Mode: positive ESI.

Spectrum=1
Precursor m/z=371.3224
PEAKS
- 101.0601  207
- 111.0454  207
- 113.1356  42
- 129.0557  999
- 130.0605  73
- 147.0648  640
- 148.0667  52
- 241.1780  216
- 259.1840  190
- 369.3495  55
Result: [M+H]+ of C22H42O4; best candidate, uncertain: Di(2-ethylhexyl) adipate, CCCCC(CC)COC(=O)CCCCC(=O)OCC(CC)CCCC. This scan alone may not settle the call. tR 8.1 min.
Candidates for C22H42O4 [M+H]+, with the chance of each: Di(2-ethylhexyl) adipate, CCCCC(CC)COC(=O)CCCCC(=O)OCC(CC)CCCC (0.52); Dioctyl adipate, CCCCCCCCOC(=O)CCCCC(=O)OCCCCCCCC (0.08); something else (0.40)
Fragment ions: 147.0648 C6H11O4+; 129.0557 C6H9O3+; 111.0454 C6H7O2+; 101.0601 C5H9O2+

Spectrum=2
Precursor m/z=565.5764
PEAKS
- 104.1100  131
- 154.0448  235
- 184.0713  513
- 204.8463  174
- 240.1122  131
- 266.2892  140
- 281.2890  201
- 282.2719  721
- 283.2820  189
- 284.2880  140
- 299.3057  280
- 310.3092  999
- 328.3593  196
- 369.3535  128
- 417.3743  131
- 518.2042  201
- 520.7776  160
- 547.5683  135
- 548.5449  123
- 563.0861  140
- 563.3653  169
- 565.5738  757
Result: Neutral losses: NH3 to 548.5449, H2O to 547.5683. No formula scored well. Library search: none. tR 8.1 min.

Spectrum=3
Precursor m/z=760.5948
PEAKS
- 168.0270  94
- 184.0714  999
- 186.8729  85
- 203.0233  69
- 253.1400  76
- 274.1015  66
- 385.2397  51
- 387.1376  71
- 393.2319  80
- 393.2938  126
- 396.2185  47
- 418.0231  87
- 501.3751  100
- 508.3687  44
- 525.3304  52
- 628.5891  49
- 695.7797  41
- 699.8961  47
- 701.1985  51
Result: Ion formula probably C42H83NO8P+. tR 8.2 min.

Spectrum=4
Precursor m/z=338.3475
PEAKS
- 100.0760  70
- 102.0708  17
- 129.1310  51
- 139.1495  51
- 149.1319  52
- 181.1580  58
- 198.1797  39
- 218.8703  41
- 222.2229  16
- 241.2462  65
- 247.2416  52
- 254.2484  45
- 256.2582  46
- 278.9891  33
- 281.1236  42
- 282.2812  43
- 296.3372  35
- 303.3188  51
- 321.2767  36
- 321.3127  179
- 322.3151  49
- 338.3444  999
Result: Ion formula probably C22H44NO+. This scan alone may not settle the call. tR 8.2 min.

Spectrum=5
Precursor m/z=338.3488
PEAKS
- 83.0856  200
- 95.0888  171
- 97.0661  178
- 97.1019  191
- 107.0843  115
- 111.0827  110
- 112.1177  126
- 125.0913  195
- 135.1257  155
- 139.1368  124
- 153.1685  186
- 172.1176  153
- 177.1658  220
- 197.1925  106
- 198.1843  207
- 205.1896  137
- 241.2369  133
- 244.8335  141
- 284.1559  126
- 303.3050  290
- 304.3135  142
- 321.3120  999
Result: Fragments with one fitting formula: 111.0827 C7H11O+, 97.1019 C7H13+, 83.0856 C6H11+. No formula scored well. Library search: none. tR 8.3 min.

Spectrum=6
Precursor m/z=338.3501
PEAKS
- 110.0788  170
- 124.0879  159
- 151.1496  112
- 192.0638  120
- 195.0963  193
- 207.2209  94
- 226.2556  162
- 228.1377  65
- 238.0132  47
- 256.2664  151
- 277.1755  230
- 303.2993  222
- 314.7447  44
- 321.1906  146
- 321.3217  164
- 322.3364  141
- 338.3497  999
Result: Neutral losses: NH3 to 321.3217. No formula scored well. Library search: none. tR 8.3 min.

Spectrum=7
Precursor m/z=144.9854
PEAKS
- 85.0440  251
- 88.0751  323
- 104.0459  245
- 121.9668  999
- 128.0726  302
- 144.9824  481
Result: Ion formula probably C5H2N2NaS+. This scan alone may not settle the call. Some main peaks are unassigned, so the spectrum may be mixed. tR 8.4 min.

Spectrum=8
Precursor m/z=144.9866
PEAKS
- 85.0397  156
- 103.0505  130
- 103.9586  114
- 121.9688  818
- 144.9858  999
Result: Likely inorganic or metal-containing ion. This scan alone may not settle the call. tR 8.4 min.

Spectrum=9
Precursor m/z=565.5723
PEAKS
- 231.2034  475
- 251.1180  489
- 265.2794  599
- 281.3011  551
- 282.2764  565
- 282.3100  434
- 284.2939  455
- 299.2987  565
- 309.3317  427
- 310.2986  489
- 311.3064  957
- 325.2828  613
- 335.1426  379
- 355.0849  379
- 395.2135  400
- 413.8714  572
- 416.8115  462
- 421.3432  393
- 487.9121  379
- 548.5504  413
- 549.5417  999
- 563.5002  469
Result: The ion is C36H73N2O2+. This scan alone may not settle the call. tR 8.5 min.

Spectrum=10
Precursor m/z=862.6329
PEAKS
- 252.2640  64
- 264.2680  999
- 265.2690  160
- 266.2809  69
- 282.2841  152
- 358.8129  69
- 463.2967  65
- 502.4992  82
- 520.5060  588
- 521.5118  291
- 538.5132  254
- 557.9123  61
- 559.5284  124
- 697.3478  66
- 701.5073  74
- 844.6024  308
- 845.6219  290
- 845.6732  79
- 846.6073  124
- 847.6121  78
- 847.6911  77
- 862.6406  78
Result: Likely the lipid Hex2Cer 34:1;O2 (C46H87NO13, [M+H]+). tR 8.6 min.
Fragment ions: 701.5073 C35H73O13+ (loss of C11H15N); 559.5284 C34H71O5+; 520.5060 C34H66NO2+; 502.4992 C34H64NO+; 264.2680 C18H34N+

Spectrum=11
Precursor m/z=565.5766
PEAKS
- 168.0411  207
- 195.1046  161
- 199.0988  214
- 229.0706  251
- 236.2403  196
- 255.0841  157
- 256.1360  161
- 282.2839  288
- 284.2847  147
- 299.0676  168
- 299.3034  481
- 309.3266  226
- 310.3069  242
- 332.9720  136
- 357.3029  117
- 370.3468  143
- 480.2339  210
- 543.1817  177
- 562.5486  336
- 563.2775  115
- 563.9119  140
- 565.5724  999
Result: Ion formula probably C36H73N2O2+. This scan alone may not settle the call. tR 8.6 min.

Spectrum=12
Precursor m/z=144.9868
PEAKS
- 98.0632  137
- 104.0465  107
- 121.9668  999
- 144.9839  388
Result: Likely inorganic or metal-containing ion. This scan alone may not settle the call. tR 8.6 min.

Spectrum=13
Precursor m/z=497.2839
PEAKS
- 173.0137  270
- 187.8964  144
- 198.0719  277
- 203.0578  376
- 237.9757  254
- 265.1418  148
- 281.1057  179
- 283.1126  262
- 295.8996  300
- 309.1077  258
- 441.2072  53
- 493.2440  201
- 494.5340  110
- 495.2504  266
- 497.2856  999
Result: Ion formula probably C28H43NaO4P+. Another ion of the same compound would help confirm this. tR 8.6 min.

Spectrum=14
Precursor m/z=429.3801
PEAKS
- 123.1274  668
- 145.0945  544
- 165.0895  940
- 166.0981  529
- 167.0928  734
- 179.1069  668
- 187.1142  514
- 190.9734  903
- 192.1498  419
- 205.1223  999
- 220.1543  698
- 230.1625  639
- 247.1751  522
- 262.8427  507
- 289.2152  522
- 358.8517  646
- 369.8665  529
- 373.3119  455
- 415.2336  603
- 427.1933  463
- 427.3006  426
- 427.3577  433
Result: Ion formula probably C29H49O2+. This scan alone may not settle the call. tR 8.7 min.

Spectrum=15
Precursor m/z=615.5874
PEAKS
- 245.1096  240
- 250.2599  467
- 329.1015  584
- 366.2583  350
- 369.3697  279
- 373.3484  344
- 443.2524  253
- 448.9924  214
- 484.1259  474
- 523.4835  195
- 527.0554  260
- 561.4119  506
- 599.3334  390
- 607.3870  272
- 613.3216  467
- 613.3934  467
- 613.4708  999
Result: Ion formula probably C38H76N2NaO2+. Another ion of the same compound would help confirm this. tR 8.8 min.

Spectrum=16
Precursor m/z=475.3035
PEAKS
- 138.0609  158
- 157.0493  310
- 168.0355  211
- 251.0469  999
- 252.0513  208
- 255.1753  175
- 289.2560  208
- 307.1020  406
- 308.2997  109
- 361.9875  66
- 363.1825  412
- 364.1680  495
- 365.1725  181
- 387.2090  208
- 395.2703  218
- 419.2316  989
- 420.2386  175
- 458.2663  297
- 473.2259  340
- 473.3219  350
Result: Ion formula probably C28H44O4P+. This scan alone may not settle the call. tR 8.8 min.

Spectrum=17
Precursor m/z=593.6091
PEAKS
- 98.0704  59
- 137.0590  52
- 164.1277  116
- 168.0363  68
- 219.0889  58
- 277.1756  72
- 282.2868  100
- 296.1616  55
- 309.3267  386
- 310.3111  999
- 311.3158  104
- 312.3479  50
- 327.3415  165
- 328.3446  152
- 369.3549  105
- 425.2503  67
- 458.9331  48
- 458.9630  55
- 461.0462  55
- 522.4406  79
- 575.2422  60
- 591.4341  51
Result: Ion formula probably C38H77N2O2+. This scan alone may not settle the call. tR 8.8 min.
Candidates for C38H76N2O2 [M+H]+, with the chance of each: CCCCCCCCCCCCCCCCCC(=O)NCCNC(=O)CCCCCCCCCCCCCCCCC (0.24); CC(C)CCCCCCCCCCCCCCC(=O)NCCNC(=O)CCCCCCCCCCCCCCC(C)C (0.09); something else (0.67)
Fragment ions: 327.3415 C20H43N2O+; 310.3111 C20H40NO+; 309.3267 C20H41N2+; 137.0590 C8H9O2+

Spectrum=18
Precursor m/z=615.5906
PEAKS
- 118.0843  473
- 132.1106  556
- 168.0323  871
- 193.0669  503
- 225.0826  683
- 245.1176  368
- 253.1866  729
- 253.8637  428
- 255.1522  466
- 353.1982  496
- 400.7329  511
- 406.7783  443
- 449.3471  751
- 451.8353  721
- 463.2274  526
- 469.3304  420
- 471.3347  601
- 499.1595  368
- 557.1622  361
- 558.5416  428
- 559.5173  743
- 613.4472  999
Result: Ion formula probably C38H76N2NaO2+. Another ion of the same compound would help confirm this. tR 8.8 min.

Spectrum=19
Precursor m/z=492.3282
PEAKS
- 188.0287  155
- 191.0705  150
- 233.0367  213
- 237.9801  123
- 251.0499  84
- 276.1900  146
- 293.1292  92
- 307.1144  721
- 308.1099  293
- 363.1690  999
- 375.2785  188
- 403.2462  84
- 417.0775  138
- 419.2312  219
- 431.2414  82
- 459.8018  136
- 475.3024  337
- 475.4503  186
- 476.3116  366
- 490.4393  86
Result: Ion formula probably C28H47NO4P+. Another ion of the same compound would help confirm this. tR 9.1 min.

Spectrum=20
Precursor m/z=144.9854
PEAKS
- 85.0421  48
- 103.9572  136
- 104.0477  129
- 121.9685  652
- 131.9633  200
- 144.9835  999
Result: Ion formula probably C5H2N2NaS+. Some main peaks are unassigned, so the spectrum may be mixed. tR 9.1 min.

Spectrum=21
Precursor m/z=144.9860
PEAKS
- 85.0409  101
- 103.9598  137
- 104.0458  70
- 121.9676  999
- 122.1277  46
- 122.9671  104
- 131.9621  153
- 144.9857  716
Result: Likely inorganic or metal-containing ion. This scan alone may not settle the call. tR 9.2 min.

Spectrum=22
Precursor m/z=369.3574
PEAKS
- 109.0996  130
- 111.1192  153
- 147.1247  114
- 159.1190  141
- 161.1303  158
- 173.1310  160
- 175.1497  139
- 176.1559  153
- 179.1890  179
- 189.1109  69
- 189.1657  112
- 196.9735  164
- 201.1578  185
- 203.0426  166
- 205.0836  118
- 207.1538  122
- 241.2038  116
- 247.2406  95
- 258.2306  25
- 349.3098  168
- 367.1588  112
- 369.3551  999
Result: Ion formula probably C27H45+. This scan alone may not settle the call. tR 9.3 min.

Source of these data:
Species: Homo sapiens
Instrument: maXis
Study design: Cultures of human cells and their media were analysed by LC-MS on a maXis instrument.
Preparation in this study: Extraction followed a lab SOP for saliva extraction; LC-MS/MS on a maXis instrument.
Method: maXis
Material: cell culture
Project: Human cell cultures
MassIVE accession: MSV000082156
